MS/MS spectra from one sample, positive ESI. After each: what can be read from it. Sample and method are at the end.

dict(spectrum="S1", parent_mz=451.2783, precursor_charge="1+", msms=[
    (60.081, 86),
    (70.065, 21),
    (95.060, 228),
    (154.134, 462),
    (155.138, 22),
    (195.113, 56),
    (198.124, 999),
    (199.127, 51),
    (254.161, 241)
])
Low-mass fragments fit 154.134 C8H16N3+, 95.060 C5H7N2+, 60.081 C3H10N+. It comes off at 0.6 min.

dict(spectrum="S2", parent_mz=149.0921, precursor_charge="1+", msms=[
    (56.050, 30),
    (68.050, 85, "C4H6N+ (loss of CH7NO3)"),
    (69.034, 21),
    (70.065, 999, "C4H8N+ (loss of CH5NO3)"),
    (71.069, 27),
    (84.045, 73, "C4H6NO+ (loss of CH7NO2)"),
    (86.060, 451, "C4H8NO+ (loss of CH5NO2)"),
    (102.055, 29),
    (104.053, 32),
    (114.055, 397, "C5H8NO2+ (loss of H2O + NH3)"),
    (116.071, 569),
    (131.081, 325, "C5H11N2O2+ (loss of H2O)"),
    (132.065, 69, "C5H10NO3+ (loss of NH3)"),
    (133.032, 25)
])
Tentatively NC(CCCNO)C(=O)O (C5H12N2O3, [M+H]+). Class: Carboxylic acids and derivatives. It comes off at 0.6 min.
Candidates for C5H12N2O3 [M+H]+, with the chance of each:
  NC(CCCNO)C(=O)O 64%
  not listed 36%

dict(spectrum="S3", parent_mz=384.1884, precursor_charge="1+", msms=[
    (86.097, 150, "C5H12N+"),
    (110.071, 999, "C5H8N3+"),
    (138.066, 69, "C6H8N3O+"),
    (156.077, 80, "C6H10N3O2+"),
    (166.061, 427, "C7H8N3O2+"),
    (178.134, 83, "C10H16N3+"),
    (223.155, 107, "C11H19N4O+"),
    (234.124, 211, "C12H16N3O2+"),
    (251.150, 418, "C12H19N4O2+"),
    (252.153, 34),
    (253.093, 114, "C10H13N4O4+"),
    (271.103, 474, "C10H15N4O5+"),
    (272.106, 34),
    (384.188, 139, "C16H26N5O6+ (precursor)")
])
[M+H]+ of C16H25N5O6; a weak lead is CCC(C)C(N)C(=O)NC(Cc1cnc[nH]1)C(=O)NC(CC(=O)O)C(=O)O or something close to it. Class: Polypeptides. It comes off at 0.6 min.
Candidates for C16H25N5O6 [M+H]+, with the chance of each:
  CCC(C)C(N)C(=O)NC(Cc1cnc[nH]1)C(=O)NC(CC(=O)O)C(=O)O 11%
  CC(C)CC(N)C(=O)NC(Cc1cnc[nH]1)C(=O)NC(CC(=O)O)C(=O)O 3%
  not listed 86%

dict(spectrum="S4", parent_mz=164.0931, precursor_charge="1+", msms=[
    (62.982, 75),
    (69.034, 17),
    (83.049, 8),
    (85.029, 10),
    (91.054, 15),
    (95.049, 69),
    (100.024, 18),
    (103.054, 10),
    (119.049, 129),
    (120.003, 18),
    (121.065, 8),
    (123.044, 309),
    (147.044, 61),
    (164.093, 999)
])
Best ion formula, uncertain: C7H10N5+. It comes off at 0.6 min.

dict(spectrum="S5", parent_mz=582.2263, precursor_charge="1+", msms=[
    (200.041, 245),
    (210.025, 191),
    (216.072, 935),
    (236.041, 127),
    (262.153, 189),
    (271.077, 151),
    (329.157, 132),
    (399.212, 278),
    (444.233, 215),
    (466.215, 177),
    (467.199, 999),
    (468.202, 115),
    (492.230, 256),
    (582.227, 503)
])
No annotation. It comes off at 0.6 min.

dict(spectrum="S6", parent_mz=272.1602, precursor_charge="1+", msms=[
    (70.065, 824, "C4H8N+"),
    (71.069, 36),
    (72.081, 54, "C4H10N+"),
    (110.071, 196, "C5H8N3+"),
    (111.075, 52),
    (118.086, 20),
    (127.087, 999, "C6H11N2O+"),
    (128.071, 27),
    (128.090, 41),
    (155.082, 569, "C7H11N2O2+"),
    (214.006, 143),
    (215.139, 213, "C10H19N2O3+ (loss of C2H3NO)"),
    (255.133, 38),
    (272.159, 79, "C12H22N3O4+ (precursor)")
])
[M+H]+ of C12H21N3O4; a weak lead is Gly-Pro-Val, CC(C)C(NC(=O)C1CCCN1C(=O)CN)C(=O)O or something close to it. It comes off at 0.6 min.
Candidates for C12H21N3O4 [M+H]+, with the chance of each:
  Gly-Pro-Val, CC(C)C(NC(=O)C1CCCN1C(=O)CN)C(=O)O 67%
  not listed 33%

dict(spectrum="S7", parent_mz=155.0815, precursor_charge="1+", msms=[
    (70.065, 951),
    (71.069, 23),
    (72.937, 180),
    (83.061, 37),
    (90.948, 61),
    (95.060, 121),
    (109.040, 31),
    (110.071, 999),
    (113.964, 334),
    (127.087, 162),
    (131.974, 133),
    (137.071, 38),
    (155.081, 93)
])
The ion is C7H11N2O2+. It comes off at 0.6 min.

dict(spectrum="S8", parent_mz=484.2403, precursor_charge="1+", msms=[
    (70.065, 176, "C4H8N+"),
    (84.045, 131, "C4H6NO+"),
    (84.081, 402, "C5H10N+"),
    (116.071, 581, "C5H10NO2+"),
    (129.102, 999, "C6H13N2O+"),
    (195.113, 231, "C10H15N2O2+"),
    (205.097, 126, "C11H13N2O2+"),
    (222.124, 427, "C11H16N3O2+"),
    (227.103, 549, "C10H15N2O4+"),
    (240.134, 526, "C11H18N3O3+"),
    (286.139, 137, "C12H20N3O5+"),
    (351.167, 388, "C16H23N4O5+"),
    (369.177, 626, "C16H25N4O6+"),
    (484.241, 240, "C21H34N5O8+ (precursor)")
])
Likely formula C21H33N5O8 ([M+H]+, ion C21H34N5O8+). It comes off at 0.7 min.
Candidates, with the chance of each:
  NCCCCC(NC(=O)C1CCC(=O)N1)C(=O)NC(CCC(=O)O)C(=O)N1CCCC1C(=O)O as [M+H]+ (in silico) 7%
  NCCCCC(NC(=O)C(N)CCC(=O)O)C(=O)NC(CCC(=O)O)C(=O)N1CCCC1C(=O)O as [M+H-H2O]+ (in silico) 5%
  not listed 88%

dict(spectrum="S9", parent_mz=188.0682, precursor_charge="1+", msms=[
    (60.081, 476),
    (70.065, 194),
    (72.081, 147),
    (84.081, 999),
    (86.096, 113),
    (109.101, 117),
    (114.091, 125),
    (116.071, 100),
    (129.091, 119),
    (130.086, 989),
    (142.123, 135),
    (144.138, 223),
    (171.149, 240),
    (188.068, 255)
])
Best ion formula, uncertain: C9H11NNaO2+. This ion alone may not settle the call. It comes off at 0.7 min.

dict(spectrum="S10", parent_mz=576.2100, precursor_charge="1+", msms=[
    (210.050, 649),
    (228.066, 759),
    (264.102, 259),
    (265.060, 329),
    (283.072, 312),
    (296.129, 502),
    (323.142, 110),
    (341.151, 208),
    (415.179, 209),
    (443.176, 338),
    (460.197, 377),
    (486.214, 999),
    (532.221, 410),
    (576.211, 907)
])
Losses from the precursor: CO2 to 532.221. It comes off at 0.7 min.

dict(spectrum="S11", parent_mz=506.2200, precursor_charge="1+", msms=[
    (70.065, 105, "C4H8N+"),
    (138.052, 36, "C5H9NNaO2+"),
    (151.048, 79, "C5H8N2NaO2+"),
    (170.043, 35, "C5H9NNaO4+"),
    (210.050, 249),
    (231.123, 54),
    (245.089, 34),
    (246.122, 81, "C11H17N3NaO2+"),
    (262.116, 402, "C11H17N3NaO3+"),
    (363.166, 90),
    (373.148, 101, "C16H22N4NaO5+"),
    (391.161, 106, "C18H23N4O6+"),
    (409.169, 278, "C16H26N4NaO7+ (loss of C5H7NO)"),
    (506.222, 999, "C21H33N5NaO8+ (precursor)")
])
Best ion formula, uncertain: C21H33N5NaO8+. This ion alone may not settle the call. It comes off at 0.7 min.

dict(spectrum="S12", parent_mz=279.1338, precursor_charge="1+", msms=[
    (70.065, 999, "C4H8N+"),
    (84.045, 23),
    (86.097, 20),
    (104.053, 26),
    (104.107, 88, "C5H14NO+"),
    (133.032, 30),
    (136.076, 21),
    (150.058, 36),
    (221.019, 111),
    (279.134, 127, "C14H19N2O4+ (precursor)")
])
[M+H]+ of C14H18N2O4; probably prolyltyrosine, O=C(O)C(Cc1ccc(O)cc1)NC(=O)C1CCCN1 or a near isomer. It comes off at 0.7 min.
Candidates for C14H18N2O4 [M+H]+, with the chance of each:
  prolyltyrosine, O=C(O)C(Cc1ccc(O)cc1)NC(=O)C1CCCN1 77%
  not listed 23%

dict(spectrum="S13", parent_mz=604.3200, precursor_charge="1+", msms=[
    (70.066, 40, "C4H8N+"),
    (199.991, 95, "C3H3N3NaO6+"),
    (210.050, 73),
    (216.072, 57),
    (257.197, 44, "C12H25N4O2+"),
    (293.157, 113),
    (318.322, 53),
    (389.229, 72),
    (390.211, 454),
    (391.217, 66),
    (432.232, 107),
    (444.704, 59),
    (587.294, 72),
    (604.318, 999, "C25H43N9NaO7+ (precursor)")
])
Likely formula C25H43N9O7 ([M+Na]+, ion C25H43N9NaO7+). This ion alone may not settle the call. It comes off at 0.8 min.

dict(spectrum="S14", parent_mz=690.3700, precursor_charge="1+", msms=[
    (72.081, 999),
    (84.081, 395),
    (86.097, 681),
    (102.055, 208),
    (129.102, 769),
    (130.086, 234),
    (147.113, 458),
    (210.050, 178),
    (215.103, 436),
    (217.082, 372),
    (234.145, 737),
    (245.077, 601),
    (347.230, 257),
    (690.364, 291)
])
Low-mass fragments fit 147.113 C6H15N2O2+, 130.086 C6H12NO2+, 129.102 C6H13N2O+, 102.055 C4H8NO2+, 86.097 C5H12N+, 84.081 C5H10N+, 72.081 C4H10N+. Possible markers: 86.097 (leucine or isoleucine immonium), 84.081 (lysine or pipecolate immonium). It comes off at 0.8 min.

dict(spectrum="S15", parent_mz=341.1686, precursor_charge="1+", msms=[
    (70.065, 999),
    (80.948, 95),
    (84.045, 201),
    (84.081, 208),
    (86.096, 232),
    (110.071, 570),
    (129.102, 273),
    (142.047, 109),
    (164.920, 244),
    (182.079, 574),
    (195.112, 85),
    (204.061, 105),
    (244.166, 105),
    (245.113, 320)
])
Low-mass fragments fit 129.102 C6H13N2O+, 110.071 C5H8N3+, 86.096 C5H12N+, 84.081 C5H10N+, 84.045 C4H6NO+, 70.065 C4H8N+. Possible markers: 110.071 (histidine immonium), 86.096 (leucine or isoleucine immonium), 84.081 (lysine or pipecolate immonium). It comes off at 0.8 min.

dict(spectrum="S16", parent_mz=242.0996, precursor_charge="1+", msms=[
    (70.065, 389, "C4H8N+"),
    (83.060, 232),
    (84.044, 85, "C4H6NO+"),
    (86.097, 137, "C5H12N+"),
    (110.071, 143),
    (112.037, 108, "C3H7NNaO2+"),
    (128.032, 52, "C3H7NNaO3+"),
    (132.102, 55, "C6H14NO2+"),
    (153.052, 86, "C6H10NaO3+ (loss of C3H7NO2)"),
    (196.144, 53),
    (197.129, 69),
    (224.090, 94, "C9H15NNaO4+ (loss of H2O)"),
    (225.160, 90),
    (242.100, 999, "C9H17NNaO5+ (precursor)")
])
Tentatively pantothenic acid, CC(C)(CO)C(O)C(=O)NCCC(=O)O (C9H17NO5, [M+Na]+). This scan alone may not settle the call. It comes off at 0.8 min.
Candidates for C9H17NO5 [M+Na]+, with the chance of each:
  pantothenic acid, CC(C)(CO)C(O)C(=O)NCCC(=O)O 61%
  not listed 39%

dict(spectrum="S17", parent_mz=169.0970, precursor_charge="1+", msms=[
    (70.065, 514, "C4H8N+ (loss of C4H5NO2)"),
    (72.045, 39, "C3H6NO+ (loss of C5H7NO)"),
    (98.060, 172, "C5H8NO+ (loss of C3H5NO)"),
    (120.081, 73),
    (121.084, 34),
    (122.088, 58),
    (128.019, 27),
    (128.951, 112),
    (141.102, 57, "C7H13N2O+ (loss of CO)"),
    (146.961, 92),
    (151.087, 130, "C8H11N2O+ (loss of H2O)"),
    (151.123, 113),
    (152.071, 50, "C8H10NO2+ (loss of NH3)"),
    (169.097, 999, "C8H13N2O2+ (precursor)")
])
Tentatively Cyclo(-Ala-Pro), CC1N=C(O)C2CCCN2C1=O (C8H12N2O2, [M+H]+). It comes off at 0.8 min.
Candidates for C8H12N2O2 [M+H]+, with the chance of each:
  Cyclo(-Ala-Pro), CC1N=C(O)C2CCCN2C1=O 61%
  not listed 39%

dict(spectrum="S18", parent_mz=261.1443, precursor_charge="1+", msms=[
    (70.065, 163, "C4H8N+"),
    (84.045, 62, "C4H6NO+"),
    (86.060, 89, "C4H8NO+"),
    (86.097, 999, "C5H12N+"),
    (113.060, 194, "C6H9O2+"),
    (114.055, 161, "C5H8NO2+"),
    (116.071, 125, "C5H10NO2+"),
    (131.082, 352, "C5H11N2O2+"),
    (132.102, 46, "C6H14NO2+"),
    (148.060, 221, "C5H10NO4+"),
    (149.092, 73, "C5H13N2O3+"),
    (197.129, 66, "C10H17N2O2+ (loss of CH2O2 + H2O)"),
    (204.061, 101),
    (261.145, 62, "C11H21N2O5+ (precursor)")
])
[M+H]+ of C11H20N2O5; a weak lead is Leu-Glu, CC(C)CC(N)C(=O)NC(CCC(=O)O)C(=O)O or something close to it. It comes off at 0.8 min.

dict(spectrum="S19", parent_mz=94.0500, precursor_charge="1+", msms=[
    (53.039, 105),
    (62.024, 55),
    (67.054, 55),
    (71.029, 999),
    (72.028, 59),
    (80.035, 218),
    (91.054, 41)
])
Best ion formula, uncertain: C2H8NO3+. This ion alone may not settle the call. Some main peaks are unassigned, so the spectrum may be mixed. It comes off at 0.8 min.

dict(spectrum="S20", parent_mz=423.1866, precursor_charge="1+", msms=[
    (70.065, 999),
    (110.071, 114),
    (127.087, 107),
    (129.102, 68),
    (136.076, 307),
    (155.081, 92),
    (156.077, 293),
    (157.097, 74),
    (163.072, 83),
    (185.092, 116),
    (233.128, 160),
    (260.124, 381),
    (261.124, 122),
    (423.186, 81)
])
Formula candidates: C19H27N4O7+ (100% of fragment height). If right, neutral C19H26N4O7, [M+H]+. If C19H27N4O7+: assigned ions: 261.124 C14H17N2O3+, 260.124 C10H18N3O5+, 233.128 C13H17N2O2+, 185.092 C8H13N2O3+, 163.072 C5H11N2O4+, 157.097 C7H13N2O2+, 156.077 C6H10N3O2+, 155.081 C7H11N2O2+, 136.076 C8H10NO+, 129.102 C6H13N2O+, 127.087 C6H11N2O+, 110.071 C5H8N3+, 70.065 C4H8N+. It comes off at 0.9 min.

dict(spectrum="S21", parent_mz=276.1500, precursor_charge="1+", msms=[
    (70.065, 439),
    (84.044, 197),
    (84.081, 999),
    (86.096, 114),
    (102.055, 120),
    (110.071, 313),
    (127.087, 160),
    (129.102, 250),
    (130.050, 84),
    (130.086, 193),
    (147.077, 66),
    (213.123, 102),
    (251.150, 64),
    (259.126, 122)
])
Formula candidates: C18H18N3+ (38% of fragment height). If right, neutral C18H17N3, [M+H]+. If C18H18N3+: peaks explained: 110.071 C5H8N3+, 84.081 C5H10N+, 70.065 C4H8N+. It comes off at 0.9 min.

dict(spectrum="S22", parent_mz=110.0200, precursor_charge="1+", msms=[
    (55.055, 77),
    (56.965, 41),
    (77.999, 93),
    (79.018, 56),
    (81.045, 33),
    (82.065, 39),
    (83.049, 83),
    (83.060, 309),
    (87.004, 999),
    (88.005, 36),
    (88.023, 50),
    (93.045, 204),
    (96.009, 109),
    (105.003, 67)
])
No confident match or formula. It comes off at 0.9 min.

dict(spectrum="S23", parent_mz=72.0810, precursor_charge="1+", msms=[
    (55.018, 69),
    (55.055, 999, "C4H7+ (loss of NH3)"),
    (56.050, 43, "C3H6N+ (loss of CH4)"),
    (57.058, 287),
    (72.081, 801, "C4H10N+ (precursor)")
])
Best ion formula, uncertain: C4H10N+. May be an in-source fragment. It comes off at 0.9 min.

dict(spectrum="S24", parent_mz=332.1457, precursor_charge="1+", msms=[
    (70.065, 999, "C4H8N+"),
    (84.045, 63, "C4H6NO+"),
    (86.097, 191, "C5H12N+"),
    (90.055, 159, "C3H8NO2+"),
    (102.055, 54, "C4H8NO2+"),
    (148.061, 64, "C5H10NO4+"),
    (157.097, 152, "C7H13N2O2+"),
    (185.092, 151, "C8H13N2O3+"),
    (197.129, 208, "C10H17N2O2+"),
    (204.061, 73, "C6H10N3O5+"),
    (215.139, 128, "C10H19N2O3+"),
    (225.124, 61, "C11H17N2O3+"),
    (235.092, 164, "C8H15N2O6+ (loss of C5H7NO)"),
    (332.145, 140, "C13H22N3O7+ (precursor)")
])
[M+H]+ of C13H21N3O7; a weak lead is Pro-Ser-Glu, O=C(O)CCC(NC(=O)C(CO)NC(=O)C1CCCN1)C(=O)O or something close to it. It comes off at 0.9 min.
Candidates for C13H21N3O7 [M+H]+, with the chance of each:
  Pro-Ser-Glu, O=C(O)CCC(NC(=O)C(CO)NC(=O)C1CCCN1)C(=O)O 64%
  not listed 36%

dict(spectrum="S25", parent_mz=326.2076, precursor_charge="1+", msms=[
    (70.065, 999, "C4H8N+"),
    (72.081, 94, "C4H10N+"),
    (84.045, 68, "C4H6NO+"),
    (86.097, 263, "C5H12N+"),
    (98.060, 61, "C5H8NO+"),
    (116.071, 163, "C5H10NO2+"),
    (118.086, 56, "C5H12NO2+"),
    (181.097, 74, "C9H13N2O2+"),
    (183.149, 196, "C10H19N2O+"),
    (211.144, 302, "C11H19N2O2+"),
    (212.103, 72, "C9H14N3O3+"),
    (213.123, 789, "C10H17N2O3+"),
    (214.127, 83),
    (326.211, 62, "C16H28N3O4+ (precursor)")
])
[M+H]+ of C16H27N3O4; a weak lead is Ile-Pro-Pro, CCC(C)C(N)C(=O)N1CCCC1C(=O)N1CCCC1C(=O)O or something close to it. Class: Polypeptides. It comes off at 0.9 min.
Candidates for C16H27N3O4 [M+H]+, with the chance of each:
  Ile-Pro-Pro, CCC(C)C(N)C(=O)N1CCCC1C(=O)N1CCCC1C(=O)O 56%
  Leu-Pro-Pro, CC(C)CC(N)C(=O)N1CCCC1C(=O)N1CCCC1C(=O)O 13%
  not listed 31%

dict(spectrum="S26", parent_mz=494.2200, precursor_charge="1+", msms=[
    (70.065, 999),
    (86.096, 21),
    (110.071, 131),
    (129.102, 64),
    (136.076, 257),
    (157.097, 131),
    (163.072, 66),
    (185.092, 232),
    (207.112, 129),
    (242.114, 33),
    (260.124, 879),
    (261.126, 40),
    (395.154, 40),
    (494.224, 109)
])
Low-mass fragments fit 157.097 C7H13N2O2+, 136.076 C8H10NO+, 129.102 C6H13N2O+, 110.071 C5H8N3+, 70.065 C4H8N+. Possible markers: 136.076 (tyrosine immonium), 70.065 (proline immonium). It comes off at 0.9 min.

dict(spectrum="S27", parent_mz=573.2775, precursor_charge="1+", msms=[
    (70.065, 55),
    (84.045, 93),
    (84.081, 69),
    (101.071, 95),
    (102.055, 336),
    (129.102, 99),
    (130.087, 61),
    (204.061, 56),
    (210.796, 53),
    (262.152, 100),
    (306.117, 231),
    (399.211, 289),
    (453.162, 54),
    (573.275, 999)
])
Low-mass fragments fit 130.087 C6H12NO2+, 129.102 C6H13N2O+, 102.055 C4H8NO2+, 101.071 C4H9N2O+, 84.081 C5H10N+, 84.045 C4H6NO+, 70.065 C4H8N+. Possible markers: 84.081 (lysine or pipecolate immonium), 84.045 (glutamate or glutamine fragment), 70.065 (proline immonium). It comes off at 1.0 min.

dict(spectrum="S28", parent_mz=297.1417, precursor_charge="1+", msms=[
    (68.050, 32, "C4H6N+"),
    (70.065, 106, "C4H8N+"),
    (72.081, 23, "C4H10N+"),
    (84.044, 27, "C4H6NO+"),
    (84.081, 38, "C5H10N+"),
    (86.096, 23, "C5H12N+"),
    (110.071, 32),
    (124.037, 43, "C4H7NNaO2+"),
    (128.071, 38, "C6H10NO2+"),
    (129.102, 38, "C6H13N2O+"),
    (153.052, 216, "C6H10NaO3+"),
    (167.079, 197, "C6H12N2NaO2+"),
    (185.090, 101, "C6H14N2NaO3+"),
    (297.142, 999, "C12H22N2NaO5+ (precursor)")
])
Likely formula C12H22N2O5 ([M+Na]+, ion C12H22N2NaO5+). It comes off at 1.0 min.
Candidates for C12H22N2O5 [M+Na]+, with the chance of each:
  COC(=O)C(N)CCCN(O)C(=O)C=C(C)CCO (in silico) 17%
  not listed 83%

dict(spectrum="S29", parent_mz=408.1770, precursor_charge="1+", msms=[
    (70.065, 999, "C4H8N+"),
    (72.081, 27),
    (84.081, 79, "C5H10N+"),
    (110.071, 27),
    (129.102, 86, "C6H13N2O+"),
    (136.076, 296, "C8H10NO+"),
    (148.060, 57, "C5H10NO4+"),
    (227.115, 27),
    (233.129, 135, "C13H17N2O2+"),
    (244.139, 66),
    (245.113, 734, "C10H17N2O5+"),
    (246.117, 31),
    (261.123, 73, "C14H17N2O3+"),
    (408.180, 84, "C19H26N3O7+ (precursor)")
])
[M+H]+ of C19H25N3O7; a weak lead is Tyr-Pro-Glu, NC(Cc1ccc(O)cc1)C(=O)N1CCCC1C(=O)NC(CCC(=O)O)C(=O)O or something close to it. Class: Polypeptides. It comes off at 1.0 min.
Candidates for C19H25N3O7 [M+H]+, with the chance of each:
  Tyr-Pro-Glu, NC(Cc1ccc(O)cc1)C(=O)N1CCCC1C(=O)NC(CCC(=O)O)C(=O)O 64%
  not listed 36%

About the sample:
Source: Escherichia coli
Acquired on: Q Exactive
Preparation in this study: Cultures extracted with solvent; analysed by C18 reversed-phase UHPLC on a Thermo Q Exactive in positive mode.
Method: C18 RP-UHPLC positive, Q Exactive
Data set: cheese cultures - Jan 2018
Repository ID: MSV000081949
